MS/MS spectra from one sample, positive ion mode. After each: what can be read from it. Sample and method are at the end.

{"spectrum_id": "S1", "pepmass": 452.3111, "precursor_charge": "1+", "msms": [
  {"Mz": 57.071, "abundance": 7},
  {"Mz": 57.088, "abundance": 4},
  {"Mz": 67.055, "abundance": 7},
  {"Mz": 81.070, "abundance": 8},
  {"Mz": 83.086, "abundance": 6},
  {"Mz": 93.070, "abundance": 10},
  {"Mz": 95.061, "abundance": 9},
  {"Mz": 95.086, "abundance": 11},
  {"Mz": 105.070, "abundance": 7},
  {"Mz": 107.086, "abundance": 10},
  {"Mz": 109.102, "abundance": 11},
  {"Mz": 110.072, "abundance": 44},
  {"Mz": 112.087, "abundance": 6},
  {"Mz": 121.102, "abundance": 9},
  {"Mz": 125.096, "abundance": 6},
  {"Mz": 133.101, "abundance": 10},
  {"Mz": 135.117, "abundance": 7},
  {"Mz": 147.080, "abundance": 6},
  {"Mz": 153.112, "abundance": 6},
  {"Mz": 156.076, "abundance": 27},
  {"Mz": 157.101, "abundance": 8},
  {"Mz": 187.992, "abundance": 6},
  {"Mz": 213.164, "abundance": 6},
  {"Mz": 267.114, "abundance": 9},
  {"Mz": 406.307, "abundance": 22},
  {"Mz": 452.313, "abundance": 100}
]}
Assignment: Tentative composition C24H42N3O5+. A better scan would help confirm this. RT = 254 s.
Possible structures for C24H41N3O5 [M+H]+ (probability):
0.11 O=C(O)CCCCCCCCCCCCCCCCC(=O)NC(Cc1cnc[nH]1)C(=O)O (in silico)
0.89 other
Fragment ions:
57.071 C4H9+
67.055 C5H7+
81.070 C6H9+
83.086 C6H11+
93.070 C7H9+
95.061 C5H7N2+
95.086 C7H11+
105.070 C8H9+
107.086 C8H11+
109.102 C8H13+
110.072 C5H8N3+
112.087 C5H10N3+
121.102 C9H13+
125.096 C8H13O+
133.101 C10H13+
135.117 C10H15+
147.080 C8H9N3+•
156.076 C6H10N3O2+
157.101 C12H13+
213.164 C16H21+
406.307 C23H40N3O3+ (loss of CH2O2)
452.313 precursor

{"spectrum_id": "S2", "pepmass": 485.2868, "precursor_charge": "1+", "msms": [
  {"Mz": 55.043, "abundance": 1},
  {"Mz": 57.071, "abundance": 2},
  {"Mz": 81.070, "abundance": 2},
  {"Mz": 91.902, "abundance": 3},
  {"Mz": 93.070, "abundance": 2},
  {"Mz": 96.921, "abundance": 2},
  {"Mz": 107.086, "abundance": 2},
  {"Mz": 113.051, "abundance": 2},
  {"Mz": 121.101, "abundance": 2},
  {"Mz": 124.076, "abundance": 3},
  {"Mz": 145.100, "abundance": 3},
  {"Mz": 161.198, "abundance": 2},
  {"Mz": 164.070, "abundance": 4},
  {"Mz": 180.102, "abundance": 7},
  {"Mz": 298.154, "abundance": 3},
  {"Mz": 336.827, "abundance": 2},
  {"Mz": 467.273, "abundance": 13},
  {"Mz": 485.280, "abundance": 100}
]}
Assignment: By mass alone: 124.076 C7H10NO+, 121.101 C9H13+, 107.086 C8H11+, 93.070 C7H9+, 81.070 C6H9+. RT = 257 s

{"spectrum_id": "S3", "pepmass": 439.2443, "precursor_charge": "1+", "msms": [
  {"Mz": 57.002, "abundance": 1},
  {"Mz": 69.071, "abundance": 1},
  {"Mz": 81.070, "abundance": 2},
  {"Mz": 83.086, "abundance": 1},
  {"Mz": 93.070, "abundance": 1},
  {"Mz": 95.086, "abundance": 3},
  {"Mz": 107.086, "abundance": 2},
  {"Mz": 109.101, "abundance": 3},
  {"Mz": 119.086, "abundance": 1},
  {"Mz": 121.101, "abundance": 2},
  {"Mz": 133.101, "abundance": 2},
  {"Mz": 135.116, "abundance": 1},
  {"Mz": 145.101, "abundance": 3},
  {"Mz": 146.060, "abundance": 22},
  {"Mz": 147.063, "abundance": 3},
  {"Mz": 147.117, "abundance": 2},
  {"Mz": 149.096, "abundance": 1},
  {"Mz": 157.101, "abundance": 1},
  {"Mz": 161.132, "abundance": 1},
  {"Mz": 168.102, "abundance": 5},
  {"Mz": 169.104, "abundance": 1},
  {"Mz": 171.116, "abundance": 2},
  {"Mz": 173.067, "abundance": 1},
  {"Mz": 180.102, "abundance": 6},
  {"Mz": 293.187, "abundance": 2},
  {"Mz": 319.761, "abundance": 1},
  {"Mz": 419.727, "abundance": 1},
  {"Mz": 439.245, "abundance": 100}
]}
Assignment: Tentative composition C25H36NaO5+. RT = 257 s

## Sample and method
Species: Rattus norvegicus
MS platform: Q Exactive
Study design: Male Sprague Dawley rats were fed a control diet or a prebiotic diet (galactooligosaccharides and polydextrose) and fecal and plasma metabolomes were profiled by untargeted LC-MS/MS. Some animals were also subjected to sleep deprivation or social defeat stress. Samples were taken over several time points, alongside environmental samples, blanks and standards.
This injection: strain: Sprague Dawley; treatment: prebiotic diet (GOS and polydextrose); time: time point 3; method: C18 reverse phase, positive mode, Q Exactive; extract: methanol-water methanol-water (1:1); latitude and longitude as deposited: 42.06 N, 87.67 W; material: feces; sleep: ad libitum
Study: ONR Primary - Stool and Plasma
Tags: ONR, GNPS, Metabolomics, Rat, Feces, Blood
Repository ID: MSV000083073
